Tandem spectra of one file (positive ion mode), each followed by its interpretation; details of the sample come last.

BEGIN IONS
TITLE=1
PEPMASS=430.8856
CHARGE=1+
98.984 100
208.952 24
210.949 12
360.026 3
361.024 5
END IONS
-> Reads as inorganic or metal-containing ion. (p = 0.80). It comes off at 6 s.

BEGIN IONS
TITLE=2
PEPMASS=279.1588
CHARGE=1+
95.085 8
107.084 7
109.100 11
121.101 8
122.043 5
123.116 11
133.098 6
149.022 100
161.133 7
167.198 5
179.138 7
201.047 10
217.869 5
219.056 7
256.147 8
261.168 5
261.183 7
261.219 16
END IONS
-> By mass alone: 123.116 C9H15+, 121.101 C9H13+, 109.100 C8H13+, 107.084 C8H11+, 95.085 C7H11+. It comes off at 15 s.

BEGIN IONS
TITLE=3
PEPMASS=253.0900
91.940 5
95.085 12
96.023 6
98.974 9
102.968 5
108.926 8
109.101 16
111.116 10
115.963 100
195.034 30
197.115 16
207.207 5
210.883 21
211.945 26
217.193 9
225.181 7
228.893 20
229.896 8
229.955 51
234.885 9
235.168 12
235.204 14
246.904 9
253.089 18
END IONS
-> By mass alone: 111.116 C8H15+, 109.101 C8H13+, 95.085 C7H11+. It comes off at 20 s.

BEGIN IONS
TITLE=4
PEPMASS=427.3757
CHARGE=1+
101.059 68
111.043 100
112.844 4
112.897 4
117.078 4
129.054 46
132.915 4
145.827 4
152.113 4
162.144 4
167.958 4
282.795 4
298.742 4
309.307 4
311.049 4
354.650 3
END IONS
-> Ranked ion formulas (unconfirmed): C26H51O4+, score 0.56. If right, neutral C26H50O4, [M+H]+. Under C26H51O4+: fragments: 129.054 C6H9O3+, 111.043 C6H7O2+, 101.059 C5H9O2+. It comes off at 25 s.

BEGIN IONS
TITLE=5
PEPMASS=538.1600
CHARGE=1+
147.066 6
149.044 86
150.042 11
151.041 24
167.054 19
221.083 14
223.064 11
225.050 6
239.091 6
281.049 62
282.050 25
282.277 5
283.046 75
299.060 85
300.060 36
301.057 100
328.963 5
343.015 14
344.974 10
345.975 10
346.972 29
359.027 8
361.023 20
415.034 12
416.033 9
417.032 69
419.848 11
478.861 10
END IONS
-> By mass alone: 149.044 C5H9O5+, 147.066 C7H7N4+. It comes off at 27 s.

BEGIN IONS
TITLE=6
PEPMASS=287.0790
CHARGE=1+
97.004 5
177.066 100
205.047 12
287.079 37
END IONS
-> Ranked ion formulas (unconfirmed): C9H21O6P2+, score 0.44. It comes off at 31 s.

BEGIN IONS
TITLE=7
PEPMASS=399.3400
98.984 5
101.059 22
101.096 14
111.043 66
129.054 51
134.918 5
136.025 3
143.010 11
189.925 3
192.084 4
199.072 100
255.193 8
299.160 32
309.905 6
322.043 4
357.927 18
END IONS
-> By mass alone: 129.054 C6H9O3+, 111.043 C6H7O2+, 101.096 C6H13O+, 101.059 C5H9O2+. It comes off at 49 s.

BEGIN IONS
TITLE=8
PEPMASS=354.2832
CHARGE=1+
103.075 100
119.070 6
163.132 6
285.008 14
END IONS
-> By mass alone: 163.132 C8H19O3+, 119.070 C5H11O3+, 103.075 C5H11O2+. It comes off at 57 s.

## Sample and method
Sample origin: Mus musculus
Mass spectrometer: LTQ Orbitrap Velos
Sample metadata: time: 2 days; material: lung; method: lipidomics LC-MS/MS positive mode, LTQ Orbitrap Velos; treatment: mock infection (PBS)
Data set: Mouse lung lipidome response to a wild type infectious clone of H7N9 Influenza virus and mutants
Tags: omics, lipidomics, H7N9
